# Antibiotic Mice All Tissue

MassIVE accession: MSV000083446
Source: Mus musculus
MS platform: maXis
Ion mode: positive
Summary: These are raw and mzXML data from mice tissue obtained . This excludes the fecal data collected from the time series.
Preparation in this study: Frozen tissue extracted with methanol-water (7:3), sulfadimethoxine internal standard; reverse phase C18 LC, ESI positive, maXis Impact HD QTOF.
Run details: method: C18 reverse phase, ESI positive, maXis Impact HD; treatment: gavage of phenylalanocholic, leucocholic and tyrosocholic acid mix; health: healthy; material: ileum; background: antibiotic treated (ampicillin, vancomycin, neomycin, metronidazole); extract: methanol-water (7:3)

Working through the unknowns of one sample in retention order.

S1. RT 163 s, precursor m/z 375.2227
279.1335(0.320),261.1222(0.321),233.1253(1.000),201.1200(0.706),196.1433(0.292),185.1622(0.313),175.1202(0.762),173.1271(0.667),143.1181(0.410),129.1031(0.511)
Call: Low-mass fragments fit 129.1031 C6H13N2O+.

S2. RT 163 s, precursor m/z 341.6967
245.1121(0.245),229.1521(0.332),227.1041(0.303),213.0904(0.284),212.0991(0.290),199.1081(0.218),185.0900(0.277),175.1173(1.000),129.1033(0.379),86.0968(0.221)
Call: Low-mass fragments fit 129.1033 C6H13N2O+, 86.0968 C5H12N+. Possible markers: 86.0968 (leucine or isoleucine immonium).

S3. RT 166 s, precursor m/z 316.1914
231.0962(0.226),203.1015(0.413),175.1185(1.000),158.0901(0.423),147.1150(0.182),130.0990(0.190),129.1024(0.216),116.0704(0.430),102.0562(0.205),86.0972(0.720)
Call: Low-mass fragments fit 116.0704 C5H10NO2+, 86.0972 C5H12N+. Possible markers: 86.0972 (leucine or isoleucine immonium). Formula candidates: C19H26NO3+, score 0.10.

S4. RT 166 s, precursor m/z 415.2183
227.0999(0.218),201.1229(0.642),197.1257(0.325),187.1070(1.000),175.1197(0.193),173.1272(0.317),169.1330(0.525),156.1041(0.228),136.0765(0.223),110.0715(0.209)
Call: Best ion formula, uncertain: C23H31N2O5+. A better scan would help confirm this. (p = 0.74)

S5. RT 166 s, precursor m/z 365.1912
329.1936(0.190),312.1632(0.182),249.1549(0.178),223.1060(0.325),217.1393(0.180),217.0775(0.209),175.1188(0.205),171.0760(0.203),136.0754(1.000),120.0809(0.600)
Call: Low-mass fragments fit 120.0809 C8H10N+. Possible markers: 120.0809 (phenylalanine immonium).

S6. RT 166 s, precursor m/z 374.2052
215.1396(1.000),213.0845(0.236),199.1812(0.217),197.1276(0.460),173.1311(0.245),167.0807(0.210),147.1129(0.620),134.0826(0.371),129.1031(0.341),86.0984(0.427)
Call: Low-mass fragments fit 129.1031 C6H13N2O+. Formula candidates: C20H28N3O4+, score 0.22.

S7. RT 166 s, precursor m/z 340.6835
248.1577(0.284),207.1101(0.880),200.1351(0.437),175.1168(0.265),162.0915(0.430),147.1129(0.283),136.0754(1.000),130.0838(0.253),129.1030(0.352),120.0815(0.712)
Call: Low-mass fragments fit 129.1030 C6H13N2O+.

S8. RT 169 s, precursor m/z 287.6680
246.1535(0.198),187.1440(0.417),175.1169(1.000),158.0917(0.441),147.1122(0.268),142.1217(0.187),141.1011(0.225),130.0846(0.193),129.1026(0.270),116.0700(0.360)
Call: Unassigned.

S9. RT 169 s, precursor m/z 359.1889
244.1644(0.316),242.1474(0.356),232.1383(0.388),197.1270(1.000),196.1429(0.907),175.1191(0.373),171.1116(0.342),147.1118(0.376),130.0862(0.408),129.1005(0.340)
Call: Unknown.

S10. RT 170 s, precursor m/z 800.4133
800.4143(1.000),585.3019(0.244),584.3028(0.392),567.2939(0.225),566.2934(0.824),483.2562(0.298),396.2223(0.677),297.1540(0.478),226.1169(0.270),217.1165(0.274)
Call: Best ion formula, uncertain: C34H58N9O13+. (p = 0.69)

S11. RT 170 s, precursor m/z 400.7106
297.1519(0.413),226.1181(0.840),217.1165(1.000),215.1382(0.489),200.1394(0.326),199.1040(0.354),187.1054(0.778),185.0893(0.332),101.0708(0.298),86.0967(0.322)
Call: Low-mass fragments fit 101.0708 C4H9N2O+, 86.0967 C5H12N+. Possible markers: 86.0967 (leucine or isoleucine immonium).

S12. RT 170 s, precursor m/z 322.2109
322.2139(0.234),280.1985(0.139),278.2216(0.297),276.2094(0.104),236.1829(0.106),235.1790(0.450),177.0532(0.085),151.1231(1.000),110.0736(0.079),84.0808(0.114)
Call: Losses from the precursor: CO2 to 278.2216. Ion C17H28N3O3+, likely [M+H]+ of C17H27N3O3; structure open. A better scan would help confirm this. (p = 0.75)

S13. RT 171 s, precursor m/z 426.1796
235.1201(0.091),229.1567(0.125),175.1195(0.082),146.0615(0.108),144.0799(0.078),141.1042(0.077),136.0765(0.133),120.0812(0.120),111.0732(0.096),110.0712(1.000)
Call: Low-mass fragments fit 120.0812 C8H10N+.

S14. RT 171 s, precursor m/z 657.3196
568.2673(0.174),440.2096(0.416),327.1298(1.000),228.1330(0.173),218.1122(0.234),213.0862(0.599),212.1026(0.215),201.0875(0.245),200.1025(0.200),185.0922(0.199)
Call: Unassigned.

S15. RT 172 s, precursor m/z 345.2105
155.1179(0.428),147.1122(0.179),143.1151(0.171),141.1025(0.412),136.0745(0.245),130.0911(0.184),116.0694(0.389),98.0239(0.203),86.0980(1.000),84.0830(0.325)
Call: Ion C15H29N4O5+, likely [M+H]+ of C15H28N4O5; structure open. A better scan would help confirm this. (p = 0.87).
Chance of each structure for C15H28N4O5 [M+H]+: 0.15 Asn-Val-Leu, CC(C)CC(NC(=O)C(NC(=O)C(N)CC(N)=O)C(C)C)C(=O)O | 0.04 Asn-Val-Ile, CCC(C)C(NC(=O)C(NC(=O)C(N)CC(N)=O)C(C)C)C(=O)O | 0.81 none of these

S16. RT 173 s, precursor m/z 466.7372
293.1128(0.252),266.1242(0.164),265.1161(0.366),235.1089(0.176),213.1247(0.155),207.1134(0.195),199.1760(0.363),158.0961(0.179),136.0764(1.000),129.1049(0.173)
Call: Low-mass fragments fit 158.0961 C11H12N+.

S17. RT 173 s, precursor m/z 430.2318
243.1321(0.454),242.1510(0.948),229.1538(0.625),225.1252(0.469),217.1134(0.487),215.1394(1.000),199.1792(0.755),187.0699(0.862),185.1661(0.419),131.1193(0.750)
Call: Not annotated.

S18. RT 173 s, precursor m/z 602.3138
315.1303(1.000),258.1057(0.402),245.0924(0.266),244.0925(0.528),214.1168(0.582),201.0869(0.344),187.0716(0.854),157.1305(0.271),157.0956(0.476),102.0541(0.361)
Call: Ion C25H44N7O10+, likely [M+H]+ of C25H43N7O10; structure open. A better scan would help confirm this. (p = 0.81)

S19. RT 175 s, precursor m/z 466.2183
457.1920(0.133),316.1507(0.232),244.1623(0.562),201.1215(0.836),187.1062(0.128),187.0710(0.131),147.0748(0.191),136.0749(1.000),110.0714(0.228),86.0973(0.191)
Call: Low-mass fragments fit 147.0748 C5H11N2O3+, 86.0973 C5H12N+. Possible markers: 86.0973 (leucine or isoleucine immonium).

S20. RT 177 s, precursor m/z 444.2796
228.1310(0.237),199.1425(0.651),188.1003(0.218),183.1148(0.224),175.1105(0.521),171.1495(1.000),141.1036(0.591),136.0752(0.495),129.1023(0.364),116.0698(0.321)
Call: Ion C20H38N5O6+, likely [M+H]+ of C20H37N5O6; structure open. A better scan would help confirm this. (p = 0.85).
Chance of each structure for C20H37N5O6 [M+H]+: 0.15 CC(NC(=O)C(NC(=O)C(N)C(C)C)C(C)C)C(=O)NCC(=O)NC(C(=O)O)C(C)C (in silico) | 0.85 none of these

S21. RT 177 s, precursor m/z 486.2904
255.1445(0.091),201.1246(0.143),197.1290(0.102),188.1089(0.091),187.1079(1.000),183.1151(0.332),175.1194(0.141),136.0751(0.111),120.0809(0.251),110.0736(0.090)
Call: Ion C22H40N5O7+, likely [M+H]+ of C22H39N5O7; structure open. A better scan would help confirm this. (p = 0.81).
Chance of each structure for C22H39N5O7 [M+H]+: 0.07 CC(C)CC(N)C(=O)NC(C)C(=O)NC(CO)C(=O)N1CCCC1C(=O)NC(C(=O)O)C(C)C (in silico) | 0.03 CC(C)CC(NC(=O)C(C)N)C(=O)NC(CO)C(=O)N1CCCC1C(=O)NC(C(=O)O)C(C)C (in silico) | 0.90 none of these

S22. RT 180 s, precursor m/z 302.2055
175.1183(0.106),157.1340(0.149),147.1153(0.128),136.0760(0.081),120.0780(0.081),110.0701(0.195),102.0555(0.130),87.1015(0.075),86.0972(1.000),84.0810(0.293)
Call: Ion C14H28N3O4+, likely [M+H]+ of C14H27N3O4; structure open. (p = 0.70).
Chance of each structure for C14H27N3O4 [M+H]+: 0.34 Leu-Ala-Val, CC(C)CC(N)C(=O)NC(C)C(=O)NC(C(=O)O)C(C)C | 0.11 Ile-Ala-Val, CCC(C)C(N)C(=O)NC(C)C(=O)NC(C(=O)O)C(C)C | 0.08 Ala-Ile-Val, CCC(C)C(NC(=O)C(C)N)C(=O)NC(C(=O)O)C(C)C | 0.05 Ala-Leu-Val, CC(C)CC(NC(=O)C(C)N)C(=O)NC(C(=O)O)C(C)C | 0.42 none of these

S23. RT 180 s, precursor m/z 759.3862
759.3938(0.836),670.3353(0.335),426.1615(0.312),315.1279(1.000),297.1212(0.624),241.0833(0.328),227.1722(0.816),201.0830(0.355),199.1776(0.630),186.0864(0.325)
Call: No annotation.

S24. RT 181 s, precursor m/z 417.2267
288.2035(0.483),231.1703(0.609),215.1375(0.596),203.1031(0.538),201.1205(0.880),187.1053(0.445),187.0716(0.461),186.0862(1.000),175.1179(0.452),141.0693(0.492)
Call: Low-mass fragments fit 141.0693 C11H9+.

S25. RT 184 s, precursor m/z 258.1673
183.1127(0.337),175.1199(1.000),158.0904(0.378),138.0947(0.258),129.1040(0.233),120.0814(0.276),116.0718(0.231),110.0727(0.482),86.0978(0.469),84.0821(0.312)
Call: Unknown.

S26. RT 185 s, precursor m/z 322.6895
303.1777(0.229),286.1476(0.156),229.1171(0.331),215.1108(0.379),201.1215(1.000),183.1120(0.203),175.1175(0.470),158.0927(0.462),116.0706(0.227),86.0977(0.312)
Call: Low-mass fragments fit 116.0706 C5H10NO2+.

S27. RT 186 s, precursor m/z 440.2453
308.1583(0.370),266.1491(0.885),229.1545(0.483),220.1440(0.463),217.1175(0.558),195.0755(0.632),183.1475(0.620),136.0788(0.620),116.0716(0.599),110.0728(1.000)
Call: Low-mass fragments fit 116.0716 C5H10NO2+.

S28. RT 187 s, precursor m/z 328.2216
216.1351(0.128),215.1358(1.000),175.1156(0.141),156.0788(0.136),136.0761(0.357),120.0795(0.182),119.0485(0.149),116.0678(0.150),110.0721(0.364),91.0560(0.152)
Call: Best ion formula, uncertain: C16H30N3O4+. A better scan would help confirm this. Some main peaks are unassigned, so the spectrum may be mixed.

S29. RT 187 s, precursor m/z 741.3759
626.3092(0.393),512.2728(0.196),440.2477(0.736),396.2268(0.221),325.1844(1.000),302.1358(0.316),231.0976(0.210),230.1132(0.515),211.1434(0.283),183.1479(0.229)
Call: Best ion formula, uncertain: C32H53N8O12+. (p = 0.70)

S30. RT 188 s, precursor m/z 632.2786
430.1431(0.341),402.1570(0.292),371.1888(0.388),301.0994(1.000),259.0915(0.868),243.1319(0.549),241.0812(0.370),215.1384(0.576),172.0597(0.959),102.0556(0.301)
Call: Low-mass fragments fit 102.0556 C4H8NO2+.

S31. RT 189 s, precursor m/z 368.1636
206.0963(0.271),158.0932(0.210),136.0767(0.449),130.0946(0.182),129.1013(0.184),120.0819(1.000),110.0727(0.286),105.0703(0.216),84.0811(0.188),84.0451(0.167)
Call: Ion C17H26N3O4S+, likely [M+H]+ of C17H25N3O4S; structure open. A better scan would help confirm this. (p = 0.86).
Chance of each structure for C17H25N3O4S [M+H]+: 0.38 Met-Phe-Ala, CSCCC(N)C(=O)NC(Cc1ccccc1)C(=O)NC(C)C(=O)O | 0.62 none of these

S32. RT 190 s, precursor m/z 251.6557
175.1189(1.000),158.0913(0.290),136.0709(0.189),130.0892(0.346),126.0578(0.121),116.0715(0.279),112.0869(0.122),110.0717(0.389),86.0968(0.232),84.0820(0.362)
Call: Unknown.

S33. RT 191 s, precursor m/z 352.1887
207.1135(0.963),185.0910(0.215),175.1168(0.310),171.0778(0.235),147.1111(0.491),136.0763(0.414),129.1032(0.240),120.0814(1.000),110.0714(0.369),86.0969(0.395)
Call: Low-mass fragments fit 147.1111 C6H15N2O2+, 129.1032 C6H13N2O+, 86.0969 C5H12N+. Possible markers: 86.0969 (leucine or isoleucine immonium).

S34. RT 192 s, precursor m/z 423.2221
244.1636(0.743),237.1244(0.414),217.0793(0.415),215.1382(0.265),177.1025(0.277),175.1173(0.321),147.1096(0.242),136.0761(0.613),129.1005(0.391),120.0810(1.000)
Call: Low-mass fragments fit 120.0810 C8H10N+. Possible markers: 120.0810 (phenylalanine immonium).
